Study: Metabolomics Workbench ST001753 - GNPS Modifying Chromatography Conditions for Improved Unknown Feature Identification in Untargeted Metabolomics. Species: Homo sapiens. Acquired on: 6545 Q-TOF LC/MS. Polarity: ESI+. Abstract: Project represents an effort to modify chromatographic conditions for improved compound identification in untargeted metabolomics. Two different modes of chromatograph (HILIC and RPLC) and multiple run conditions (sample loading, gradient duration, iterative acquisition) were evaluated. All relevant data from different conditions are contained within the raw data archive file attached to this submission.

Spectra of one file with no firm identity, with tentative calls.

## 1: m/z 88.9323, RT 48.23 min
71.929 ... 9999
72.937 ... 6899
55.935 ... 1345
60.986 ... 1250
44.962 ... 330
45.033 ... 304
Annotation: Reads as inorganic or metal-containing ion. Confidence 0.80.

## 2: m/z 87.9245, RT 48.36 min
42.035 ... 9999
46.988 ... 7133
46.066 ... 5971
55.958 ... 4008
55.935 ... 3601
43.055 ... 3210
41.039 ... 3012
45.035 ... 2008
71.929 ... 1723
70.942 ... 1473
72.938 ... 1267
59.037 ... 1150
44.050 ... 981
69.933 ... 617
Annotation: Unassigned.

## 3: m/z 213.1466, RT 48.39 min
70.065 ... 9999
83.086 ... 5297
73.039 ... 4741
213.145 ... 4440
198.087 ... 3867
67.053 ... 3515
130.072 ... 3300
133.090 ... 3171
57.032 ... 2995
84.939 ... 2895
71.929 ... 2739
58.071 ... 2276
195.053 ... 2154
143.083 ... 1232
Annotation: Fragments with one fitting formula: 83.086 C6H11+.

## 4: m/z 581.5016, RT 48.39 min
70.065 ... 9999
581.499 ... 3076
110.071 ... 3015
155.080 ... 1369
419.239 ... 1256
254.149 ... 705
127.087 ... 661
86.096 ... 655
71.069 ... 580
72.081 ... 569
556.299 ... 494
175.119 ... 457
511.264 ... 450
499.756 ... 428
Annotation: Fragments with one fitting formula: 127.087 C6H11N2O+, 86.096 C5H12N+, 72.081 C4H10N+, 70.065 C4H8N+. Often a marker: 70.065 (proline immonium); isomers are possible.

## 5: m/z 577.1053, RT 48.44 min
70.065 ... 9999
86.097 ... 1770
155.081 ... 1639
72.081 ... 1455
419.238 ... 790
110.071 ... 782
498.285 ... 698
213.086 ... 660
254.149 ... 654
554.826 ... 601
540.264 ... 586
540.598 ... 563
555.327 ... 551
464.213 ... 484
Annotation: Fragments with one fitting formula: 86.097 C5H12N+, 72.081 C4H10N+, 70.065 C4H8N+. Often a marker: 86.097 (leucine or isoleucine immonium), 70.065 (proline immonium); isomers are possible. Tentative formulas, best first: C23H21N4O14+ (score 0.13, explains 57%).

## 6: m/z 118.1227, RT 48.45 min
59.073 ... 9999
58.066 ... 6523 <C3H8N+>
72.081 ... 3513 <C4H10N+>
44.050 ... 2990 <C2H6N+>
45.034 ... 1704 <C2H5O+>
100.111 ... 1644 <C6H14N+>
74.097 ... 1311 <C4H12N+>
72.936 ... 1106
91.054 ... 934
118.122 ... 599 <precursor>
85.938 ... 497
76.931 ... 322
71.928 ... 282
46.988 ... 260
Annotation: [M+H]+ of C6H15NO, probably N,N-Diethylethanolamine, CCN(CC)CCO. Likely class: Organonitrogen compounds. Confidence 0.79.
Candidates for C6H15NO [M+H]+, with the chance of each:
  0.79 N,N-Diethylethanolamine, CCN(CC)CCO
  0.21 not listed

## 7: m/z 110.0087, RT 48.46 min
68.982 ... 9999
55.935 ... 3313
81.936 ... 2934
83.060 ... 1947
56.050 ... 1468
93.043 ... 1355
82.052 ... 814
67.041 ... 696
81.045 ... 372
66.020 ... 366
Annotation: Reads as inorganic or metal-containing ion. Confidence 0.80.

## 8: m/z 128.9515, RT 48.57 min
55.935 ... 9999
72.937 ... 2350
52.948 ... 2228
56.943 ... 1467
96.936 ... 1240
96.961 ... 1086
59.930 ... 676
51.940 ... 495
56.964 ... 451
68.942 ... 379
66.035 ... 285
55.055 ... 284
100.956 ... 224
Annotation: Reads as inorganic or metal-containing ion. Confidence 0.80.

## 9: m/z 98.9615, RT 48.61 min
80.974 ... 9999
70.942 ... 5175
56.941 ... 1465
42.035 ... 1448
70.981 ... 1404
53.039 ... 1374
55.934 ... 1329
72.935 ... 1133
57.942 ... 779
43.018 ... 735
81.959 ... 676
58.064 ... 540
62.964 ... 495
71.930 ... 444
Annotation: Reads as inorganic or metal-containing ion. Confidence 0.80.

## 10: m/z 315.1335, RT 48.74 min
315.133 ... 9999 <precursor>
85.028 ... 4870 <C4H5O2+>
86.032 ... 1428
287.138 ... 1395 <C16H19N2O3+>
243.110 ... 1262
98.060 ... 1177 <C5H8NO+>
138.053 ... 1141
136.075 ... 1081 <C8H10NO+>
150.091 ... 900 <C9H12NO+>
215.120 ... 884
191.082 ... 799
60.081 ... 731 <C3H10N+>
270.111 ... 725 <C16H16NO3+>
230.106 ... 684
Annotation: Tentative composition C17H19N2O4+. Confidence 0.54.

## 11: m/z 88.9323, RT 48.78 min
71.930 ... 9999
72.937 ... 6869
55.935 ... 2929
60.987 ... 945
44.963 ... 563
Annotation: Reads as inorganic or metal-containing ion. Confidence 0.80.

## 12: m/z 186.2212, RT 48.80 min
186.220 ... 9999 <precursor>
57.070 ... 6733 <C4H9+>
130.158 ... 6186
74.097 ... 2149 <C4H12N+>
41.039 ... 1611 <C3H5+>
85.941 ... 1040
113.964 ... 876
72.938 ... 792
69.057 ... 724
70.958 ... 711
67.055 ... 665
130.085 ... 661
139.913 ... 594
110.905 ... 542
Annotation: Tentative composition C12H28N+. This spectrum alone may not be enough to confirm it. Confidence 0.84.

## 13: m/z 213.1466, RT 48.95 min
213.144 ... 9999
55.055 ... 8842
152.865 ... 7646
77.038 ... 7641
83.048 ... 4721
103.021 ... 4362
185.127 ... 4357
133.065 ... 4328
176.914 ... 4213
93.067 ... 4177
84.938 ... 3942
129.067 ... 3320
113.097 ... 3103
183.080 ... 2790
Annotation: No confident match or formula.

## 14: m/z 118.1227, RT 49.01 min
59.073 ... 9999
58.065 ... 8720 <C3H8N+>
44.050 ... 5043 <C2H6N+>
72.081 ... 3176 <C4H10N+>
45.034 ... 2075 <C2H5O+>
100.112 ... 2033 <C6H14N+>
74.097 ... 1515 <C4H12N+>
72.937 ... 997
118.122 ... 989 <precursor>
71.930 ... 585
91.054 ... 496
56.935 ... 460
55.054 ... 360
85.938 ... 352
Annotation: [M+H]+ of C6H15NO, probably N,N-Diethylethanolamine, CCN(CC)CCO. Likely class: Organonitrogen compounds. Confidence 0.79.
Candidates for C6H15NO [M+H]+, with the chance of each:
  0.79 N,N-Diethylethanolamine, CCN(CC)CCO
  0.21 not listed

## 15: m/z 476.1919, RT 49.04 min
300.159 ... 9999 <C18H22NO3+>
215.068 ... 8119
112.075 ... 5400 <C6H10NO+>
476.190 ... 5078 <precursor>
187.074 ... 2129 <C12H11O2+>
86.097 ... 1165 <C5H12N+>
169.065 ... 1030 <C12H9O+>
301.162 ... 838
351.153 ... 423
159.031 ... 379
173.059 ... 357
159.086 ... 356
405.171 ... 352
41.038 ... 340
Annotation: Ion C24H30NO9+, likely [M+H]+ of C24H29NO9; structure open. Confidence 0.84.

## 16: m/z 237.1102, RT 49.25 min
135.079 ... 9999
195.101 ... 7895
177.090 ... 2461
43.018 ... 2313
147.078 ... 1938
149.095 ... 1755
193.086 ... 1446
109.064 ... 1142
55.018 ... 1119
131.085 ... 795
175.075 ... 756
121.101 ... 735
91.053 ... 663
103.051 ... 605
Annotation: Fragments with one fitting formula: 131.085 C10H11+, 121.101 C9H13+, 55.018 C3H3O+, 43.018 C2H3O+.

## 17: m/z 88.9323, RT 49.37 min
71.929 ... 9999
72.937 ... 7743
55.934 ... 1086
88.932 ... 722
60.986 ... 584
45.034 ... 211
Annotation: Reads as inorganic or metal-containing ion. Confidence 0.80.

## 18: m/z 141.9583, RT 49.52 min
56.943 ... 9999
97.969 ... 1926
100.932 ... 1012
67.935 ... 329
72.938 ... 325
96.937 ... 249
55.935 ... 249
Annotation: Reads as inorganic or metal-containing ion. Confidence 0.80.

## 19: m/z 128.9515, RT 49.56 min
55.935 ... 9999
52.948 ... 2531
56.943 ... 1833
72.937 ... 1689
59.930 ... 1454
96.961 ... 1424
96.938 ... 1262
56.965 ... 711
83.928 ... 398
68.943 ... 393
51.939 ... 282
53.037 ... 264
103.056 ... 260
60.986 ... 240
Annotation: Reads as inorganic or metal-containing ion. Confidence 0.80.

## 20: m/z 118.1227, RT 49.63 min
59.073 ... 9999
58.065 ... 6899 <C3H8N+>
44.050 ... 3950 <C2H6N+>
72.081 ... 2353 <C4H10N+>
100.112 ... 2110 <C6H14N+>
45.034 ... 1573 <C2H5O+>
74.097 ... 1009 <C4H12N+>
118.121 ... 923 <precursor>
72.934 ... 902
71.930 ... 384
76.933 ... 340
89.932 ... 331
73.938 ... 326
55.935 ... 232
Annotation: [M+H]+ of C6H15NO, probably N,N-Diethylethanolamine, CCN(CC)CCO. Confidence 0.80.
Candidates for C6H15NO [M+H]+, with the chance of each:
  0.80 N,N-Diethylethanolamine, CCN(CC)CCO
  0.20 not listed

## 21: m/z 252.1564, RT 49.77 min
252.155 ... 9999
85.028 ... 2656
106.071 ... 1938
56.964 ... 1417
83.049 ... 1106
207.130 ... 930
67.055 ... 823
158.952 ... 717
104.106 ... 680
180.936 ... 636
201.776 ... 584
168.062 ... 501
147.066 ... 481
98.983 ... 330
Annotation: Fragments with one fitting formula: 104.106 C5H14NO+, 85.028 C4H5O2+, 83.049 C5H7O+, 67.055 C5H7+. Often a marker: 104.106 (choline); isomers are possible.

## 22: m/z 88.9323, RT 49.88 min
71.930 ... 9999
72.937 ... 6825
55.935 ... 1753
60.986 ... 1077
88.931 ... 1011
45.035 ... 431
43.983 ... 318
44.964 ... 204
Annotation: Reads as inorganic or metal-containing ion. Confidence 0.80.

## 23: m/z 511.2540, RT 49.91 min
299.199 ... 9999 <C20H27O2+>
317.210 ... 3086 <C20H29O3+>
271.204 ... 2636 <C19H27O+>
141.017 ... 1184 <C6H5O4+>
253.194 ... 1119 <C19H25+>
300.201 ... 950
143.118 ... 757
335.218 ... 533
243.203 ... 392
511.260 ... 305
123.116 ... 278
493.181 ... 273
429.219 ... 270
171.111 ... 261
Annotation: Ion C26H39O10+, likely [M+H]+ of C26H38O10; structure open. Confidence 0.74.

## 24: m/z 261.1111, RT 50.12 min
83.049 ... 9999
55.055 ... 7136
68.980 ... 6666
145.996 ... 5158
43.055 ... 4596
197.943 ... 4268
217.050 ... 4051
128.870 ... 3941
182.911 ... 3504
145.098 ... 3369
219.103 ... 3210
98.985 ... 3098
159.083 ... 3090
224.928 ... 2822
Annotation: Fragments with one fitting formula: 83.049 C5H7O+, 55.055 C4H7+, 43.055 C3H7+.

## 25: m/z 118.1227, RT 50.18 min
59.073 ... 9999
58.065 ... 7714 <C3H8N+>
44.050 ... 3518 <C2H6N+>
72.081 ... 2549 <C4H10N+>
100.112 ... 1863 <C6H14N+>
118.122 ... 1794 <precursor>
45.034 ... 1720 <C2H5O+>
71.930 ... 1241
74.097 ... 846 <C4H12N+>
72.937 ... 699
76.934 ... 652
73.938 ... 444
67.936 ... 372
46.066 ... 312
Annotation: [M+H]+ of C6H15NO, probably N,N-Diethylethanolamine, CCN(CC)CCO. Likely class: Organonitrogen compounds. Confidence 0.79.
Candidates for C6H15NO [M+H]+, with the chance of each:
  0.79 N,N-Diethylethanolamine, CCN(CC)CCO
  0.21 not listed

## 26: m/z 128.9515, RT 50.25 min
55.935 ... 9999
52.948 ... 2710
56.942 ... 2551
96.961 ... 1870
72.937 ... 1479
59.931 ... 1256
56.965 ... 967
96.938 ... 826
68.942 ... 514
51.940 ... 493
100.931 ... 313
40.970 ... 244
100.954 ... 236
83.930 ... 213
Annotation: Reads as inorganic or metal-containing ion. Confidence 0.80.

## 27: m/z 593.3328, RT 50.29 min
593.332 ... 9999 <precursor>
344.172 ... 1732 <C19H24N2O4+•>
468.248 ... 972 <C26H34N3O5+>
469.255 ... 620
343.164 ... 410 <C19H23N2O4+>
345.182 ... 143
470.257 ... 83
555.629 ... 79
355.050 ... 63
355.068 ... 61
331.130 ... 54
Annotation: Ion C33H45N4O6+, likely [M+H]+ of C33H44N4O6; structure open. Confidence 0.73.
Candidates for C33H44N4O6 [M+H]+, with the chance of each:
  0.19 CCC1=C(C)C(Cc2[nH]c(C=C3N=C(CC4NC(=O)C(C)C4CC)C(C)=C3CCC(=O)O)c(CCC(=O)O)c2C)NC1=O (in silico)
  0.81 not listed

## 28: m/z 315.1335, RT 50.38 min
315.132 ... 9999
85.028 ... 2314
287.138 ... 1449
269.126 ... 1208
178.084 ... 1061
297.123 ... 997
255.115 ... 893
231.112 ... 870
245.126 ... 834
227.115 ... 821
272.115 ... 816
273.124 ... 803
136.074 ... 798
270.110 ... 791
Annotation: Ion C17H19N2O4+, likely [M+H]+ of C17H18N2O4; structure open.

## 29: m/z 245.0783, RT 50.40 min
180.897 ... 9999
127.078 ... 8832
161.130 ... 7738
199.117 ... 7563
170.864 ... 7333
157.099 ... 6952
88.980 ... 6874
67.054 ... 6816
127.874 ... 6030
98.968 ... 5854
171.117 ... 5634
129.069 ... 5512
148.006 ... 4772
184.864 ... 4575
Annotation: Fragments with one fitting formula: 129.069 C10H9+, 67.054 C5H7+.
